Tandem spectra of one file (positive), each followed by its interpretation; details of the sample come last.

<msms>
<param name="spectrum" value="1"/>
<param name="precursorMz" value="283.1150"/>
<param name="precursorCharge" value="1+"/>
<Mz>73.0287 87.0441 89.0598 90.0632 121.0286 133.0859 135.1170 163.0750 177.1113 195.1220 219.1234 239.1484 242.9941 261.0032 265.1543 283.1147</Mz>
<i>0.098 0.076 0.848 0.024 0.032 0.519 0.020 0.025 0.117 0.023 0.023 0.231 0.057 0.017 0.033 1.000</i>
<assignment>"C3H5O2+" "C4H7O2+" "C4H9O2+" "" "" "C6H13O3+" "" "" "C8H17O4+" "" "" "" "" "" "" "precursor"</assignment>
</msms>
Ion formula probably C12H20NaO6+. (p = 0.52). Elutes at 54 s.

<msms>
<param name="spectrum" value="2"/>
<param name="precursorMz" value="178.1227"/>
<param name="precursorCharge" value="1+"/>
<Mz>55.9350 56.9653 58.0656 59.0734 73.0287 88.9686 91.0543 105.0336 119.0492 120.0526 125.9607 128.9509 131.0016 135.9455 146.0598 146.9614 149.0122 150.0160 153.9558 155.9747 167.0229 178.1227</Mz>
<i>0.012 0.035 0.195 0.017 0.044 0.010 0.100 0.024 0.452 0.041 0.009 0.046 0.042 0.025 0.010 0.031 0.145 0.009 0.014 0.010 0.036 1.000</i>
<assignment>"" "" "C3H8N+" "" "" "" "C7H7+ loss of C4H9NO" "C7H5O+ loss of C4H11N" "C8H7O+ loss of C3H9N" "" "" "" "" "" "" "" "" "" "" "" "" "precursor"</assignment>
</msms>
Likely formula C11H16NO ([M]+, ion C11H16NO+). (p = 0.82). Elutes at 61 s.
Structure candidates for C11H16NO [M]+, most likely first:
  trimethyl(phenacyl)azanium, C[N+](C)(C)CC(=O)c1ccccc1 (0.51)
  none of these (0.49)

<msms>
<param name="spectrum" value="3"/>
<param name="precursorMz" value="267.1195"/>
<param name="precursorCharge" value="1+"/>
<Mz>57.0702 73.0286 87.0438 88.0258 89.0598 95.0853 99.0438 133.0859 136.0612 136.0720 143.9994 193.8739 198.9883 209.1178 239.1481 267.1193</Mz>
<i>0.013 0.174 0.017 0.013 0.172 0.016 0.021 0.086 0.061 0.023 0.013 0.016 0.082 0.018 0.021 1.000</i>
<assignment>"C4H9+" "C3H5O2+" "C4H7O2+" "" "C4H9O2+" "C7H11+" "C5H7O2+" "C6H13O3+" "" "" "" "" "" "C12H17O3+ loss of H3NaO2" "" "precursor"</assignment>
</msms>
Ion formula probably C12H20NaO5+. A better scan would help confirm this. (p = 0.71). Elutes at 64 s.

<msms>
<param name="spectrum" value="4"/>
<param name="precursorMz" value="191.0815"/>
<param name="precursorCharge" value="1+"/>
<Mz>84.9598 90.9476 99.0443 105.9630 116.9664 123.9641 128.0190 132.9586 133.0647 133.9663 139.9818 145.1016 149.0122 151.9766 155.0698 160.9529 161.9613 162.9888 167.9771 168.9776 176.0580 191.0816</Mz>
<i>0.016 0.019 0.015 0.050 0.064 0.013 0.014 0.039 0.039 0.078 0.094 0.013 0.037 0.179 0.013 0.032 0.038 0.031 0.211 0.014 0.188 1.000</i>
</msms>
Ion formula probably C10H11N2O2+. A better scan would help confirm this. Elutes at 53 s.

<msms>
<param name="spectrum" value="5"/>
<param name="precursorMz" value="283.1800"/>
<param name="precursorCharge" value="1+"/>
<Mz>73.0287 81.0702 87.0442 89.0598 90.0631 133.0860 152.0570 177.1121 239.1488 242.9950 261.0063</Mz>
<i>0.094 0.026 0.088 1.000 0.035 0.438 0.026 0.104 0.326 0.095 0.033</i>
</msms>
Small ions: 89.0598 C4H9O2+, 73.0287 C3H5O2+. Often a marker: 89.0598 (polyethylene glycol unit); isomers are possible. Elutes at 56 s.

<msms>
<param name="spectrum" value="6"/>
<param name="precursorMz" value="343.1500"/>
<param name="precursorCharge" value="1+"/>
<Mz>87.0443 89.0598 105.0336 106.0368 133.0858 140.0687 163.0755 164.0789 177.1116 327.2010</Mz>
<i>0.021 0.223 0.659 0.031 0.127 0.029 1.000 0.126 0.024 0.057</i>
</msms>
Small ions: 89.0598 C4H9O2+. Often a marker: 89.0598 (polyethylene glycol unit); isomers are possible. Ranked ion formulas (unconfirmed): C15H23N2O7+ 0.43. Elutes at 50 s.

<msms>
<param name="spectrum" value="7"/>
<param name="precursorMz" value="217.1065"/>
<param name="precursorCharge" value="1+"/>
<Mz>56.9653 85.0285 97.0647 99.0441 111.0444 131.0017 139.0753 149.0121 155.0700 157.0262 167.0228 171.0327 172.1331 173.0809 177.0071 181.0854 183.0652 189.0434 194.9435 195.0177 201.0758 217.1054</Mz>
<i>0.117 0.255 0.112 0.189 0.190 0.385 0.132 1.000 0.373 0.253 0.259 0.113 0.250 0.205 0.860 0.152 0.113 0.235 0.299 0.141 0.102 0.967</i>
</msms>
Ion formula probably C9H14N4NaO+. A better scan would help confirm this. Much of the strong signal is not assigned to this ion. Elutes at 49 s.

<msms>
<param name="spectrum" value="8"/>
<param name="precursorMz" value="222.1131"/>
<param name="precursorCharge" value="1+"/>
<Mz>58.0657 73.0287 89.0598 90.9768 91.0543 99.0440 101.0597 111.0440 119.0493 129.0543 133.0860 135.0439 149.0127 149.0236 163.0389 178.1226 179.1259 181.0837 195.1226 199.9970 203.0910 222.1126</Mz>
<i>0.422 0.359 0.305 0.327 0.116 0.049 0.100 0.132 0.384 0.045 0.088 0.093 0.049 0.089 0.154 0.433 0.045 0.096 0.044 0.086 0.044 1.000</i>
<assignment>"C3H8N+" "C3H5O2+" "" "" "C7H7+" "C5H7O2+" "C5H9O2+" "C6H7O2+" "C8H7O+" "C6H9O3+ loss of C6H7N" "" "C8H7O2+ loss of C4H9NO" "" "C8H5O3+ loss of C4H11N" "C9H7O3+ loss of C3H9N" "C11H16NO+ loss of CO2" "" "" "" "" "" "precursor"</assignment>
</msms>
Ion formula probably C12H16NO3+. (p = 0.61). Elutes at 67 s.

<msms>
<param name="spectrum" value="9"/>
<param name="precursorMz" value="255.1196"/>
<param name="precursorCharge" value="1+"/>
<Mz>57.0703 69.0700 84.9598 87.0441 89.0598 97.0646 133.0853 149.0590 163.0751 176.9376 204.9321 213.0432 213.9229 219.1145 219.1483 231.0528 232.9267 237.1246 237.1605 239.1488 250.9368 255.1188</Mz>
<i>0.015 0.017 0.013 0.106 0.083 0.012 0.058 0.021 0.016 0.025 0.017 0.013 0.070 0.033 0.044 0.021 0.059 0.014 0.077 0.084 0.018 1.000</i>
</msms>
Ion formula probably C11H20NaO5+. A better scan would help confirm this. Elutes at 52 s.

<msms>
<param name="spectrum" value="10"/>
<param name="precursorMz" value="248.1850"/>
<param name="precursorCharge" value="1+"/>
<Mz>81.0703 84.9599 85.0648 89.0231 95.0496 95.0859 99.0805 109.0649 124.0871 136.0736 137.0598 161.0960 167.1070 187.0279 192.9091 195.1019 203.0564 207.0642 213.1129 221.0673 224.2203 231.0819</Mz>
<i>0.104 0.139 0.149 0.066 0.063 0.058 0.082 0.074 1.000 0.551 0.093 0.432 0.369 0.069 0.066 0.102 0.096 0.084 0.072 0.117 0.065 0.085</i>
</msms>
Composition C12H26NO4+; not identified further. A better scan would help confirm this. Elutes at 65 s.

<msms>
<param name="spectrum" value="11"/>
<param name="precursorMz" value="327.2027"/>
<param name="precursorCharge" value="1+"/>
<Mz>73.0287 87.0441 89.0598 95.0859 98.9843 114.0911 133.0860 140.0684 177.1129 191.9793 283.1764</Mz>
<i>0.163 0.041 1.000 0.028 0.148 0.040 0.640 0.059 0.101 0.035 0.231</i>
<assignment>"C3H5O2+" "C4H7O2+" "C4H9O2+" "" "" "" "C6H13O3+" "" "C8H17O4+" "" "C12H27O7+ loss of C2H4O"</assignment>
</msms>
Tentatively heptaethylene glycol, OCCOCCOCCOCCOCCOCCOCCO (C14H30O8, [M+H]+). Likely class: Organooxygen compounds. (p = 0.59). Elutes at 68 s.
Structure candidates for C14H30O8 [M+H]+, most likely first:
  heptaethylene glycol, OCCOCCOCCOCCOCCOCCOCCO (0.59)
  none of these (0.41)

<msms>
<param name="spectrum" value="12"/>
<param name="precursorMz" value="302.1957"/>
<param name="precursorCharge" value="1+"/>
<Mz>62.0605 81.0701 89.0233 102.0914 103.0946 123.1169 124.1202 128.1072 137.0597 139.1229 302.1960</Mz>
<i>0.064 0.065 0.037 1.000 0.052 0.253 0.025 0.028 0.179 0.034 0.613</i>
<assignment>"C2H8NO+" "C6H9+" "" "C5H12NO+" "" "C9H15+" "" "" "C8H9O2+" "" "precursor"</assignment>
</msms>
Tentatively CC1(C)CC(OC(=O)CCC(=O)O)CC(C)(C)N1CCO (C15H27NO5, [M+H]+). (p = 0.64). Elutes at 54 s.
Structure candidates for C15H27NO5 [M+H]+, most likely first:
  CC1(C)CC(OC(=O)CCC(=O)O)CC(C)(C)N1CCO (0.64)
  CC1(C)CC(O)CC(C)(C)N1CCOC(=O)CCC(=O)O (0.05)
  CCON1C(C)(C)CC(OC(=O)CCC(=O)O)CC1(C)C (0.04)
  CC(O)N1C(C)(C)CC(OC(=O)CCC(=O)O)CC1(C)C (0.03)
  none of these (0.24)

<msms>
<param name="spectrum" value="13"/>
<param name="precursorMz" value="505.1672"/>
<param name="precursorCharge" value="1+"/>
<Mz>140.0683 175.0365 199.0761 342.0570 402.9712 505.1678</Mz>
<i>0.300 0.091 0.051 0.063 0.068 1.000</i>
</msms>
Composition C23H30NaO11+; not identified further. This ion alone may not settle the call. Elutes at 59 s.

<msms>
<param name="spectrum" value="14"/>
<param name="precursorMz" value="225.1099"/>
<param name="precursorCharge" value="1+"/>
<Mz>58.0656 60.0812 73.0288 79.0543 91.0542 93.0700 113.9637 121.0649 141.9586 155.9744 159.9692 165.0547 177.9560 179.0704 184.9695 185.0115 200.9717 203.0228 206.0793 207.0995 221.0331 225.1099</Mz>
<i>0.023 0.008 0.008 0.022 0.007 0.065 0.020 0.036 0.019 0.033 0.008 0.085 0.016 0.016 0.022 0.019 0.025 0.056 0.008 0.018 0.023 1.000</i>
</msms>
Likely formula C10H18O4 ([M+Na]+, ion C10H18NaO4+). Elutes at 51 s.

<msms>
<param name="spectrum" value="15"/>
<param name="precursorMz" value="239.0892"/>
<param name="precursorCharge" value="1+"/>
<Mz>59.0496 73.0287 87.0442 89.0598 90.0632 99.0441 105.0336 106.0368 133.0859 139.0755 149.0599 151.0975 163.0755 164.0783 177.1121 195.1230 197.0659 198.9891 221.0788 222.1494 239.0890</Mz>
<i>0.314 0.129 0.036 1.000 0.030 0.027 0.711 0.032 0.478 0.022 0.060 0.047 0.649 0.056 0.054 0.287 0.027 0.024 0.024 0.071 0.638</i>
<assignment>"C3H7O+" "C3H5O2+" "" "C4H9O2+" "" "" "C7H5O+" "" "C6H13O3+" "" "C9H9O2+ loss of CH7NaO3" "C6H15O4+ loss of C4HNaO" "C10H11O2+ loss of H5NaO3" "" "" "" "" "" "" "" "precursor"</assignment>
</msms>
Ion formula probably C10H16NaO5+. A better scan would help confirm this. (p = 0.78). Elutes at 56 s.

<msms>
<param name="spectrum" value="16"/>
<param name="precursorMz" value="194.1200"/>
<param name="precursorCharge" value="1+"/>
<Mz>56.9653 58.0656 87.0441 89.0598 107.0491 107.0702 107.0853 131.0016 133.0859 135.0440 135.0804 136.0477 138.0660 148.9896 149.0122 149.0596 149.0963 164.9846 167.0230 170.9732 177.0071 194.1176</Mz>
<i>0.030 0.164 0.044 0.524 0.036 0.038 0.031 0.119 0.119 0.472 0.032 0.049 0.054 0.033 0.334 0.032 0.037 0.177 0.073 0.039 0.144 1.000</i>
<assignment>"" "C3H8N+" "C4H7O2+" "" "C7H7O+ loss of C4H9NO" "" "C8H11+ loss of C3H5NO2" "" "" "C8H7O2+ loss of C3H9N" "C9H11O+ loss of C2H5NO" "" "" "" "" "C9H9O2+ loss of C2H7N" "C10H13O+ loss of CH3NO" "" "" "" "" "precursor"</assignment>
</msms>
Likely formula C11H15NO2 ([M+H]+, ion C11H16NO2+). (p = 0.86). Elutes at 52 s.

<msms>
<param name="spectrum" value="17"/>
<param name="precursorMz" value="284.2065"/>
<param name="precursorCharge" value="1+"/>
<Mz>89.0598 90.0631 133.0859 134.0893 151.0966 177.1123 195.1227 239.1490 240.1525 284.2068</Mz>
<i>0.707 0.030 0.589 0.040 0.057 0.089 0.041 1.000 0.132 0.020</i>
<assignment>"C4H9O2+" "" "C6H13O3+" "" "C6H15O4+" "" "C8H19O5+ loss of C4H11NO" "C10H23O6+ loss of C2H7N" "" "precursor"</assignment>
</msms>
Tentatively 3,6,9,12,15-Pentaoxaheptadecan-1-ol, CCOCCOCCOCCOCCOCCO (C12H26O6, [M+NH4]+). (p = 0.55). Elutes at 68 s.
Structure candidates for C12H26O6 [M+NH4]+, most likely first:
  3,6,9,12,15-Pentaoxaheptadecan-1-ol, CCOCCOCCOCCOCCOCCO (0.55)
  none of these (0.45)

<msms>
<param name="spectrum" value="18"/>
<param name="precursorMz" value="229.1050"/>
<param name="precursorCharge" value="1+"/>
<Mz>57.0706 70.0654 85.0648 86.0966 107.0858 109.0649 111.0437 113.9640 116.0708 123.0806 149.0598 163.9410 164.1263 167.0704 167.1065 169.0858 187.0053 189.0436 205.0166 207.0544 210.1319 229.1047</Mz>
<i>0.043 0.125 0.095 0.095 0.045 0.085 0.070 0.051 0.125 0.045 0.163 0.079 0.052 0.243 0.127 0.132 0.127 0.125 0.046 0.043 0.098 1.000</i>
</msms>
Small ions: 86.0966 C5H12N+, 70.0654 C4H8N+, 57.0706 C4H9+. Often a marker: 86.0966 (leucine or isoleucine immonium), 70.0654 (proline immonium); isomers are possible. Elutes at 51 s.

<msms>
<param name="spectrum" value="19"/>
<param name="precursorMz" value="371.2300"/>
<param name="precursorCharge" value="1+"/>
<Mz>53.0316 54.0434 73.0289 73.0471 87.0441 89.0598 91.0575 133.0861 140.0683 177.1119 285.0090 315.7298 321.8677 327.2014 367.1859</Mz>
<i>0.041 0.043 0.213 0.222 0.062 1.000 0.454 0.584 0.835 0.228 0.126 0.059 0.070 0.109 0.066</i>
<assignment>"" "" "C3H5O2+" "" "C4H7O2+" "C4H9O2+" "" "C6H13O3+" "" "C8H17O4+" "" "" "" "C14H31O8+ loss of C2H4O" ""</assignment>
</msms>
Tentatively Octaethylene glycol, OCCOCCOCCOCCOCCOCCOCCOCCO (C16H34O9, [M+H]+). (p = 0.50). Elutes at 53 s.
Structure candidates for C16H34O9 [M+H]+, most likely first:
  Octaethylene glycol, OCCOCCOCCOCCOCCOCCOCCOCCO (0.50)
  none of these (0.50)

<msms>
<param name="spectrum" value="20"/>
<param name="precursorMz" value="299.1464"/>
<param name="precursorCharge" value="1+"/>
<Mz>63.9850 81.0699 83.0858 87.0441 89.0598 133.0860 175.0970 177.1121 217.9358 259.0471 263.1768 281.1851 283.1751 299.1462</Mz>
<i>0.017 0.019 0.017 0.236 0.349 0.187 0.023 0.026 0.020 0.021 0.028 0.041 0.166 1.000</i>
<assignment>"" "C6H9+" "C6H11+" "C4H7O2+" "C4H9O2+" "C6H13O3+" "C8H15O4+" "C8H17O4+" "" "" "" "" "" "precursor"</assignment>
</msms>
Ion formula probably C13H24NaO6+. A better scan would help confirm this. (p = 0.79). Elutes at 51 s.

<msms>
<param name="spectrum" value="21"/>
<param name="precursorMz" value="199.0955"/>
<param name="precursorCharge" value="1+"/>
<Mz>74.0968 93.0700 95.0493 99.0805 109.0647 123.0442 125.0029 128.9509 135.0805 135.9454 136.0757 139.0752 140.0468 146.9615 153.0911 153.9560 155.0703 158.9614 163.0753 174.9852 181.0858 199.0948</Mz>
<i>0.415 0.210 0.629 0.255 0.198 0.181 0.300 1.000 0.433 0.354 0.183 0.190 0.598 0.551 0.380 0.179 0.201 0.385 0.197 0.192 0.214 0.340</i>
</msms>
Likely formula C10H14O4 ([M+H]+, ion C10H15O4+). Elutes at 65 s.

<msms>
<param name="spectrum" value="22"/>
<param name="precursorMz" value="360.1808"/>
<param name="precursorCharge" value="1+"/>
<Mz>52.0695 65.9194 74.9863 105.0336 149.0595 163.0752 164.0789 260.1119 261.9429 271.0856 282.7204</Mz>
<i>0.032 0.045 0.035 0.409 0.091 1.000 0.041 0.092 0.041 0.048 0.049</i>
<assignment>"" "" "" "C7H5O+" "C9H9O2+" "C10H11O2+" "" "" "" "" ""</assignment>
</msms>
Tentatively Di(propylene glycol) dibenzoate, CC(COCC(C)OC(=O)c1ccccc1)OC(=O)c1ccccc1 (C20H22O5, [M+NH4]+). (p = 0.61). Elutes at 57 s.
Structure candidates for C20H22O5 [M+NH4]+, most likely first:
  Di(propylene glycol) dibenzoate, CC(COCC(C)OC(=O)c1ccccc1)OC(=O)c1ccccc1 (0.61)
  2-(2-benzoyloxypropoxy)propyl benzoate, CC(COC(=O)c1ccccc1)OCC(C)OC(=O)c1ccccc1 (0.14)
  2-(1-benzoyloxypropan-2-yloxy)propyl benzoate, CC(COC(=O)c1ccccc1)OC(C)COC(=O)c1ccccc1 (0.06)
  3-(3-benzoyloxypropoxy)propyl benzoate, O=C(OCCCOCCCOC(=O)c1ccccc1)c1ccccc1 (0.04)
  none of these (0.15)

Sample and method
Organism: Homo sapiens
Instrument: Q Exactive
Method: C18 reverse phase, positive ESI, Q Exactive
Extract: ethanol-water (9:1)
Time: day 8
Material: feces
